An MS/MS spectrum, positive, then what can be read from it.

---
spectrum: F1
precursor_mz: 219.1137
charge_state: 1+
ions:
  - [69.071, 14, "C5H9+"]
  - [83.086, 11, "C6H11+"]
  - [105.070, 10, "C8H9+"]
  - [119.086, 16, "C9H11+"]
  - [131.086, 18, "C10H11+"]
  - [137.096, 13, "C9H13O+"]
  - [145.065, 13, "C10H9O+"]
  - [145.101, 21, "C11H13+"]
  - [147.080, 19, "C10H11O+"]
  - [149.035, 11, "C7H5N2O2+"]
  - [149.096, 10, "C10H13O+"]
  - [157.101, 16]
  - [159.080, 27, "C11H11O+"]
  - [159.117, 13]
  - [160.076, 52, "C10H10NO+"]
  - [161.060, 13, "C10H9O2+"]
  - [161.096, 14, "C11H13O+"]
  - [165.091, 26, "C10H13O2+"]
  - [173.060, 13, "C11H9O2+"]
  - [173.096, 30]
  - [174.066, 27]
  - [175.076, 22, "C11H11O2+"]
  - [175.112, 17]
  - [177.091, 14, "C11H13O2+"]
  - [183.102, 14]
  - [191.070, 16]
  - [191.107, 17]
  - [201.054, 14]
  - [201.091, 15]
  - [202.061, 100]
  - [202.086, 72, "C12H12NO2+"]
  - [202.123, 16]
  - [217.086, 23]
  - [217.098, 20]
  - [217.122, 24]
  - [219.113, 59, "C12H15N2O2+ precursor"]
Best ion formula, uncertain: C12H15N2O2+. May be an in-source fragment. Eluted at 4.2 min.

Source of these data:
Listed for the study as a whole: Synechococcus, environmental samples
Acquired on: Q Exactive HF-X
Preparation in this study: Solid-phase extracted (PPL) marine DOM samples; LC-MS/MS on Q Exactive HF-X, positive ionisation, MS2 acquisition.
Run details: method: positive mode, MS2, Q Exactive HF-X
Project: DOM Interlab-LCMS 2021 - lab 18
MassIVE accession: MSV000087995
